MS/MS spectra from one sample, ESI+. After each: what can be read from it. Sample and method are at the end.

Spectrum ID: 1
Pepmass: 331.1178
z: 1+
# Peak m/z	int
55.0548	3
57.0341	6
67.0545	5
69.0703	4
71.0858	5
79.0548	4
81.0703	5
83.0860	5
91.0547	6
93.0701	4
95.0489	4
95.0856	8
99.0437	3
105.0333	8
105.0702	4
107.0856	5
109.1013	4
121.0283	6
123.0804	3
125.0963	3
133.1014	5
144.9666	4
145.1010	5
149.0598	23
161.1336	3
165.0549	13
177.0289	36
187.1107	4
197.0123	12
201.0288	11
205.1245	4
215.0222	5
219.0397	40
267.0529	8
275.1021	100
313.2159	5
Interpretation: Tentative composition C18H19O6+. A better scan would help confirm this. It comes off at 301 s.

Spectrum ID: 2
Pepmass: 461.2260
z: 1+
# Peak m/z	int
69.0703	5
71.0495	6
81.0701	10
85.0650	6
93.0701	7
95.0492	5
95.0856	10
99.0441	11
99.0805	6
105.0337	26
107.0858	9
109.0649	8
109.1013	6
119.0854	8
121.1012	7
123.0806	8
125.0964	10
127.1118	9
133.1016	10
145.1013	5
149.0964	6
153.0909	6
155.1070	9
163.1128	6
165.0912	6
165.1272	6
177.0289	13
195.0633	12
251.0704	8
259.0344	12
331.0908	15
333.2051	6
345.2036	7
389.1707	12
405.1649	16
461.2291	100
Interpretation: Fragments with one fitting formula: 165.1272 C11H17O+, 165.0912 C10H13O2+, 155.1070 C9H15O2+, 149.0964 C10H13O+, 145.1013 C11H13+, 133.1016 C10H13+, 127.1118 C8H15O+, 125.0964 C8H13O+, 123.0806 C8H11O+, 121.1012 C9H13+, 119.0854 C9H11+, 109.1013 C8H13+, 109.0649 C7H9O+, 107.0858 C8H11+, 99.0805 C6H11O+, 99.0441 C5H7O2+, 95.0856 C7H11+, 95.0492 C6H7O+, 93.0701 C7H9+, 85.0650 C5H9O+, 81.0701 C6H9+, 71.0495 C4H7O+, 69.0703 C5H9+. It comes off at 298 s.

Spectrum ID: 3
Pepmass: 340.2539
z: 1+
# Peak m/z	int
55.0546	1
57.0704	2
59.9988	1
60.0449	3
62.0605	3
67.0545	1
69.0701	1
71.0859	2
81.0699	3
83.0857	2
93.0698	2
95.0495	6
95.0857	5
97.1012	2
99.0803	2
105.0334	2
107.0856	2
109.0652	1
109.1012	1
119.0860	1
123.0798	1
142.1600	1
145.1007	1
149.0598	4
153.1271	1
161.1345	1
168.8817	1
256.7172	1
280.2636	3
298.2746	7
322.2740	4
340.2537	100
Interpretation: Fragments with one fitting formula: 119.0860 C9H11+, 109.1012 C8H13+, 109.0652 C7H9O+, 107.0856 C8H11+, 99.0803 C6H11O+, 97.1012 C7H13+, 95.0857 C7H11+, 95.0495 C6H7O+, 93.0698 C7H9+, 83.0857 C6H11+, 81.0699 C6H9+, 71.0859 C5H11+, 69.0701 C5H9+, 67.0545 C5H7+, 62.0605 C2H8NO+, 60.0449 C2H6NO+, 57.0704 C4H9+, 55.0546 C4H7+. It comes off at 297 s.

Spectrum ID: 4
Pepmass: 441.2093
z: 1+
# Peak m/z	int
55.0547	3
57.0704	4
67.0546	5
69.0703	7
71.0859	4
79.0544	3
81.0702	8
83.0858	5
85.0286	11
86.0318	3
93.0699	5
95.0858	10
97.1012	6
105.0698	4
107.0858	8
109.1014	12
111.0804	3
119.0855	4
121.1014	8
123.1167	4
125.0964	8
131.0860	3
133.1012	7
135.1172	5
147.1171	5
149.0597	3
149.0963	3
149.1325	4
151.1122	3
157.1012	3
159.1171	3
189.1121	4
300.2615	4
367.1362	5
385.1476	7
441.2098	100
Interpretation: Tentative composition C20H34NaO9+. A better scan would help confirm this. Confidence 0.73. It comes off at 295 s.
Annotated peaks: 441.2098 = C20H34NaO9+ precursor; 385.1476 = C16H26NaO9+ (C4H8 lost); 367.1362 = C16H24NaO8+ (C4H10O lost); 189.1121 = C9H17O4+; 159.1171 = C12H15+; 157.1012 = C12H13+; 151.1122 = C10H15O+; 149.1325 = C11H17+; 149.0963 = C10H13O+; 149.0597 = C9H9O2+; 147.1171 = C11H15+; 135.1172 = C10H15+; 133.1012 = C10H13+; 131.0860 = C10H11+; 125.0964 = C8H13O+; 123.1167 = C9H15+; 121.1014 = C9H13+; 119.0855 = C9H11+; 111.0804 = C7H11O+; 109.1014 = C8H13+; 107.0858 = C8H11+; 105.0698 = C8H9+; 97.1012 = C7H13+; 95.0858 = C7H11+; 93.0699 = C7H9+; 85.0286 = C4H5O2+; 83.0858 = C6H11+; 81.0702 = C6H9+; 79.0544 = C6H7+; 71.0859 = C5H11+; 69.0703 = C5H9+; 67.0546 = C5H7+; 57.0704 = C4H9+; 55.0547 = C4H7+

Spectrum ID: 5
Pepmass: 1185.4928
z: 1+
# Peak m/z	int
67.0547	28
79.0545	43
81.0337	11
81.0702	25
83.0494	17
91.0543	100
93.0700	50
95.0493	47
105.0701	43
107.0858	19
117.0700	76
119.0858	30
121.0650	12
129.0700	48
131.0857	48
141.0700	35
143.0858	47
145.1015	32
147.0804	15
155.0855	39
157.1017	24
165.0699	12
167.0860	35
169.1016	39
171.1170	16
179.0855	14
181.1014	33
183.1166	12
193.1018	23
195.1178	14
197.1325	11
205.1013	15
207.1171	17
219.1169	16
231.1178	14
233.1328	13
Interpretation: Fragments with one fitting formula: 171.1170 C13H15+, 169.1016 C13H13+, 167.0860 C13H11+, 157.1017 C12H13+, 155.0855 C12H11+, 145.1015 C11H13+, 143.0858 C11H11+, 141.0700 C11H9+, 131.0857 C10H11+, 129.0700 C10H9+, 121.0650 C8H9O+, 119.0858 C9H11+, 117.0700 C9H9+, 107.0858 C8H11+, 105.0701 C8H9+, 95.0493 C6H7O+, 93.0700 C7H9+, 91.0543 C7H7+, 83.0494 C5H7O+, 81.0702 C6H9+, 81.0337 C5H5O+, 79.0545 C6H7+, 67.0547 C5H7+. It comes off at 301 s.

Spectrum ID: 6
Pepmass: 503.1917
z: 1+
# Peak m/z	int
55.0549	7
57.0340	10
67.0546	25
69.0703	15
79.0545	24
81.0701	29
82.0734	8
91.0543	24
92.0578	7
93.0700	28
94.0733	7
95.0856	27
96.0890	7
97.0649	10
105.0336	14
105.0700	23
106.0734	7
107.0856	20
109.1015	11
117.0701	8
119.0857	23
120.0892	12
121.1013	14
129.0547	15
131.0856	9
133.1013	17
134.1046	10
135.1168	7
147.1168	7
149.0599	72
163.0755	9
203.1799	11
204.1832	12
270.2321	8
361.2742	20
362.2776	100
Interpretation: C26H31O10+; most likely C26H30O10 as [M+H]+. No structure assigned. A better scan would help confirm this. Confidence 0.75. It comes off at 300 s.
Annotated peaks: 203.1799 = C15H23+; 163.0755 = C10H11O2+; 149.0599 = C9H9O2+; 147.1168 = C11H15+; 135.1168 = C10H15+; 133.1013 = C10H13+; 131.0856 = C10H11+; 129.0547 = C6H9O3+; 121.1013 = C9H13+; 119.0857 = C9H11+; 117.0701 = C9H9+; 109.1015 = C8H13+; 107.0856 = C8H11+; 105.0700 = C8H9+; 105.0336 = C7H5O+; 97.0649 = C6H9O+; 95.0856 = C7H11+; 93.0700 = C7H9+; 91.0543 = C7H7+; 81.0701 = C6H9+; 79.0545 = C6H7+; 69.0703 = C5H9+; 67.0546 = C5H7+; 57.0340 = C3H5O+; 55.0549 = C4H7+
Chance of each structure for C26H30O10 [M+H]+: O=C(CCC(=O)OCCOCCOC(=O)c1ccccc1)OCCOCCOC(=O)c1ccccc1 (in silico): 0.12; none of these: 0.88

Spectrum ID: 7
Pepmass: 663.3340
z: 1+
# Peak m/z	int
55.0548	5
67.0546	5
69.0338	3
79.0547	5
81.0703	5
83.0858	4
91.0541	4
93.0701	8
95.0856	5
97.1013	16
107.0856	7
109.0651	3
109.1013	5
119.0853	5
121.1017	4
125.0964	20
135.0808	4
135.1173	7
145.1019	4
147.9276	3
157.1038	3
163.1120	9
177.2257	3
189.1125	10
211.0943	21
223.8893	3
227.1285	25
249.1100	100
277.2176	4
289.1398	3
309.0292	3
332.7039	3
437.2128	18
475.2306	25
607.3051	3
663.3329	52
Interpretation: Tentative composition C33H52NaO12+. Another ion of the same compound would help confirm this. Confidence 0.59. It comes off at 300 s.
Annotated peaks: 663.3329 = C33H52NaO12+ precursor; 475.2306 = C24H36NaO8+; 249.1100 = C12H18NaO4+; 227.1285 = C12H19O4+; 211.0943 = C9H16NaO4+; 189.1125 = C9H17O4+; 163.1120 = C11H15O+; 135.1173 = C10H15+; 125.0964 = C8H13O+; 119.0853 = C9H11+; 109.1013 = C8H13+; 107.0856 = C8H11+; 97.1013 = C7H13+; 95.0856 = C7H11+; 93.0701 = C7H9+; 91.0541 = C7H7+; 81.0703 = C6H9+; 79.0547 = C6H7+; 67.0546 = C5H7+; 55.0548 = C4H7+

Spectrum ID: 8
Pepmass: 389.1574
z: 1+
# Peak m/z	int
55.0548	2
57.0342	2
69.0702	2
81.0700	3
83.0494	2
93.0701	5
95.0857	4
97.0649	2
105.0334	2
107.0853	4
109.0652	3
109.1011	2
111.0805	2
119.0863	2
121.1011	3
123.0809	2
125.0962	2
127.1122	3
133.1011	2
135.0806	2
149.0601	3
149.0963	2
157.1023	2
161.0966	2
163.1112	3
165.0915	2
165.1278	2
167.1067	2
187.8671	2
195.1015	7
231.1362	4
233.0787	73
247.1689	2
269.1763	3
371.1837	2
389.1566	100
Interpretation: C19H26NaO7+; most likely C19H26O7 as [M+Na]+. No structure assigned. Confidence 0.87. It comes off at 301 s.
Annotated peaks: 389.1566 = C19H26NaO7+ precursor; 233.0787 = C11H14NaO4+; 231.1362 = C13H20NaO2+; 195.1015 = C11H15O3+; 163.1112 = C11H15O+; 127.1122 = C8H15O+; 107.0853 = C8H11+; 95.0857 = C7H11+; 93.0701 = C7H9+; 81.0700 = C6H9+

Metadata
Organism: Homo sapiens
MS platform: Q Exactive
Time: day 32
Clinical group: Staphylococcus aureus device infection
Method: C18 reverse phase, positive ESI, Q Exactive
Material: saliva swab
Extract: methanol-water (4:1)
Treatment: bacteriophage therapy with antibiotics
Dataset: Bacteriophage
Keywords: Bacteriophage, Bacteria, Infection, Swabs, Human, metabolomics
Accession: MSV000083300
